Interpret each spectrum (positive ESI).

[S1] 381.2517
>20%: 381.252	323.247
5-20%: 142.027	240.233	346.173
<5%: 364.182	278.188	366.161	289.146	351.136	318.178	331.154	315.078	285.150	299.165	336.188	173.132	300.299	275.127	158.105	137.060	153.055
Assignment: Losses from the precursor: C2H8NO4P to 240.233. Low-mass fragments fit 173.132 C13H17+, 153.055 C8H9O3+. No confident formula. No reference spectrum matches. It comes off at 495 s.

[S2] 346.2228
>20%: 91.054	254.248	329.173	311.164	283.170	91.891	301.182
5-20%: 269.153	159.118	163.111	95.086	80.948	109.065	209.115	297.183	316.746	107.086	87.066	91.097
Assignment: Best ion formula, uncertain: C17H32NO6+. This spectrum alone may not be enough to confirm it. It comes off at 540 s.

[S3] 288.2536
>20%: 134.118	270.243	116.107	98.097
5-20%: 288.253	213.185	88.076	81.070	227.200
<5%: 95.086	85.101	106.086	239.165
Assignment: Tentatively N,N-bis(2-hydroxypropyl)decanamide, CCCCCCCCCC(=O)N(CC(C)O)CC(C)O (C16H33NO3, [M+H]+). Likely class: Fatty Acyls. It comes off at 549 s.
Chance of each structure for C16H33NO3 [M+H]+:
N,N-bis(2-hydroxypropyl)decanamide, CCCCCCCCCC(=O)N(CC(C)O)CC(C)O 0.55
none of these 0.45
Fragment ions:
81.070 C6H9+
88.076 C4H10NO+
98.097 C6H12N+
116.107 C6H14NO+
134.118 C6H16NO2+
213.185 C13H25O2+ (loss of C3H9NO)
227.200 C14H27O2+ (loss of C2H7NO)
270.243 C16H32NO2+ (loss of H2O)
288.253 C16H34NO3+ precursor

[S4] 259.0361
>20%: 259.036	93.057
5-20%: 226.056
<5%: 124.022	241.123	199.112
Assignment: Likely formula C13H10N2S2 ([M+H]+, ion C13H11N2S2+). It comes off at 563 s.
Chance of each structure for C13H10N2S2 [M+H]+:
4-(1,3-benzothiazol-2-ylsulfanyl)aniline, Nc1ccc(Sc2nc3ccccc3s2)cc1 0.10
none of these 0.90
Fragment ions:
93.057 C6H7N+•
124.022 C6H6NS+
226.056 C13H10N2S+•
259.036 C13H11N2S2+ precursor

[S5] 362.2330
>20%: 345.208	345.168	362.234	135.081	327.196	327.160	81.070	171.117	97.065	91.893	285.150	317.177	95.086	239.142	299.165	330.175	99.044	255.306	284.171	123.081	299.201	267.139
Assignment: The ion is C21H32NO4+. It comes off at 565 s.
Chance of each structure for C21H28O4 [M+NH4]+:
11-Nor-9-carboxy-.DELTA.9-THC, CCCCCc1cc(O)c2c(c1)OC(C)(C)C1CCC(C(=O)O)=CC21 0.06
C=C(C)C1CC23C(=O)C(C)(CC2C1(C)C)C(=O)C(C(=O)C(C)C)=C3O 0.04
none of these 0.90
Fragment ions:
81.070 C6H9+
95.086 C7H11+
97.065 C6H9O+
99.044 C5H7O2+
123.081 C8H11O+
135.081 C9H11O+
171.117 C13H15+
267.139 C18H19O2+ (loss of C3H13NO2)
285.150 C18H21O3+ (loss of C3H11NO)
299.165 C19H23O3+ (loss of C2H9NO)
299.201 C20H27O2+ (loss of CH5NO2)
327.196 C21H27O3+ (loss of H2O + NH3)
362.234 C21H32NO4+ precursor

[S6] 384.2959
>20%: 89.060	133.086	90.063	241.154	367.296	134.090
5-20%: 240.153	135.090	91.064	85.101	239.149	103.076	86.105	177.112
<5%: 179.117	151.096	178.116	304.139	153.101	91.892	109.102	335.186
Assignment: Best ion formula, uncertain: C18H42NO7+. It comes off at 593 s.

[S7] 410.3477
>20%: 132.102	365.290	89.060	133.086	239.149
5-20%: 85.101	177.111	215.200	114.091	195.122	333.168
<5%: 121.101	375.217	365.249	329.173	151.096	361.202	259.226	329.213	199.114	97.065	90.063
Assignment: Best ion formula, uncertain: C21H48NO6+. It comes off at 596 s.
Fragment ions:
85.101 C6H13+
121.101 C9H13+
195.122 C8H19O5+
215.200 C13H27O2+
239.149 C10H23O6+
365.290 C19H41O6+ (loss of C2H7N)

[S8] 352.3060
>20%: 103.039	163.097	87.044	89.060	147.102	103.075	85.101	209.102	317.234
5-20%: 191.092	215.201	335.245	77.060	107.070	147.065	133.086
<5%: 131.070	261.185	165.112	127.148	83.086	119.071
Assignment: Best ion formula, uncertain: C18H42NO5+. This spectrum alone may not be enough to confirm it. It comes off at 597 s.
Chance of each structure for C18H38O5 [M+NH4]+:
2-[2-[2-(2-decoxyethoxy)ethoxy]ethoxy]ethanol, CCCCCCCCCCOCCOCCOCCOCCO 0.20
2-[2-[2-(2-decan-2-yloxyethoxy)ethoxy]ethoxy]ethanol, CCCCCCCCC(C)OCCOCCOCCOCCO 0.11
none of these 0.69
Fragment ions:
77.060 C3H9O2+
85.101 C6H13+
87.044 C4H7O2+
103.039 C4H7O3+
103.075 C5H11O2+
107.070 C4H11O3+
131.070 C6H11O3+
147.065 C6H11O4+
147.102 C7H15O3+
163.097 C7H15O4+

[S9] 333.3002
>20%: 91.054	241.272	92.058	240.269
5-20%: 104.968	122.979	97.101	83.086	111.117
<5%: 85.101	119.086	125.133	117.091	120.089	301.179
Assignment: Likely formula C19H40O4 ([M+H]+, ion C19H41O4+). It comes off at 608 s.

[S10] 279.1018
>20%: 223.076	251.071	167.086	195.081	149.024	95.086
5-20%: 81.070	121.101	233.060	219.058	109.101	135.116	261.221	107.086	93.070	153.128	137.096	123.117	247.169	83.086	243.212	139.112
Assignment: Likely formula C18H14O3 ([M+H]+, ion C18H15O3+). It comes off at 611 s.
Chance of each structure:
2-ethoxy-3-phenylnaphthalene-1,4-dione, CCOC1=C(c2ccccc2)C(=O)c2ccccc2C1=O as [M+H]+ 0.49
2-ethoxy-6-phenylnaphthalene-1,4-dione, CCOC1=CC(=O)c2cc(-c3ccccc3)ccc2C1=O as [M+H]+ 0.07
ethyl 2-[3-(2-hydroxyphenyl)prop-2-enoyl]benzoate, CCOC(=O)c1ccccc1C(=O)C=Cc1ccccc1O as [M+H-H2O]+ 0.04
CCOC1=C(c2ccccc2)C(=O)C(=O)c2ccccc21 as [M+H]+ (in silico) 0.03
none of these 0.37
Fragment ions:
81.070 C6H9+
93.070 C7H9+
149.024 C8H5O3+
167.086 C13H11+
195.081 C14H11O+ (loss of C4H4O2)
223.076 C15H11O2+ (loss of C3H4O)
233.060 C16H9O2+ (loss of C2H6O)
251.071 C16H11O3+ (loss of C2H4)

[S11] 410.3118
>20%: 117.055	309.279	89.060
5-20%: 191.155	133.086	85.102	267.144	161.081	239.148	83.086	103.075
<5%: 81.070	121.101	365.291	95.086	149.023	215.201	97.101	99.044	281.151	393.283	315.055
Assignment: Low-mass fragments fit 161.081 C7H13O4+, 133.086 C6H13O3+, 117.055 C5H9O3+, 103.075 C5H11O2+, 89.060 C4H9O2+, 85.102 C6H13+, 83.086 C6H11+. Commonly read as 89.060 (polyethylene glycol unit), though other structures fit. Ranked ion formulas (unconfirmed): C20H44NO7+, score 0.33. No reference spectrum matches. It comes off at 624 s.

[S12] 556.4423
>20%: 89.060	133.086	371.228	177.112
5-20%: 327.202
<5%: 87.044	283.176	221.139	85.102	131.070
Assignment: [M+NH4]+ of C28H58O9; probably Octaethylene glycol monododecyl ether, CCCCCCCCCCCCOCCOCCOCCOCCOCCOCCOCCOCCO or a near isomer. It comes off at 628 s.
Chance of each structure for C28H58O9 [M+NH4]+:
Octaethylene glycol monododecyl ether, CCCCCCCCCCCCOCCOCCOCCOCCOCCOCCOCCOCCO 0.75
none of these 0.25
Fragment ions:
87.044 C4H7O2+
89.060 C4H9O2+
133.086 C6H13O3+
177.112 C8H17O4+
283.176 C12H27O7+
327.202 C14H31O8+
371.228 C16H35O9+

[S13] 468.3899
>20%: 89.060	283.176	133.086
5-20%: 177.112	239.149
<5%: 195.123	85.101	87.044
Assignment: Likely formula C24H50O7 ([M+NH4]+, ion C24H54NO7+). It comes off at 628 s.
Chance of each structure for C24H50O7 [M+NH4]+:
Hexaethylene glycol monododecyl ether, CCCCCCCCCCCCOCCOCCOCCOCCOCCOCCO 0.38
CCCCCCCCCCC(C)OCCOCCOCCOCCOCCOCCO (in silico) 0.05
none of these 0.57
Fragment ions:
195.123 C8H19O5+
239.149 C10H23O6+
283.176 C12H27O7+

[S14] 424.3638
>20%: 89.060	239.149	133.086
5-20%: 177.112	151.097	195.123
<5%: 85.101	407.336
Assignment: [M+NH4]+ of C22H46O6; probably Laureth-5, CCCCCCCCCCCCOCCOCCOCCOCCOCCO or a near isomer. It comes off at 629 s.
Chance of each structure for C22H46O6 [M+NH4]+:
Laureth-5, CCCCCCCCCCCCOCCOCCOCCOCCOCCO 0.80
none of these 0.20
Fragment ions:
85.101 C6H13+
151.097 C6H15O4+
195.123 C8H19O5+
239.149 C10H23O6+

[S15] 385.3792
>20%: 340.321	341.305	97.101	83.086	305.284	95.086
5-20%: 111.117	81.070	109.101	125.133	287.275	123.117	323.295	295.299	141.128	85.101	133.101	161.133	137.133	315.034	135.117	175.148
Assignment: Losses from the precursor: C2H7N to 340.321. Low-mass fragments fit 161.133 C12H17+, 141.128 C9H17O+, 137.133 C10H17+, 135.117 C10H15+, 133.101 C10H13+, 125.133 C9H17+, 123.117 C9H15+, 111.117 C8H15+, 109.101 C8H13+, 97.101 C7H13+, 95.086 C7H11+, 85.101 C6H13+, 83.086 C6H11+, 81.070 C6H9+. No confident formula. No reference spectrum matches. It comes off at 650 s.

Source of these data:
Source given for the study: Ocean Environmental Samples
MS platform: Q Exactive
Study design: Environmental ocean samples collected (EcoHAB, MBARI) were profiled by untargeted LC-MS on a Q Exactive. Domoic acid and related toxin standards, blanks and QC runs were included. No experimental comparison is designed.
Run details: method: Q Exactive
Title: 220420 EcoHABMBARI0421 EnvMetabOrbi
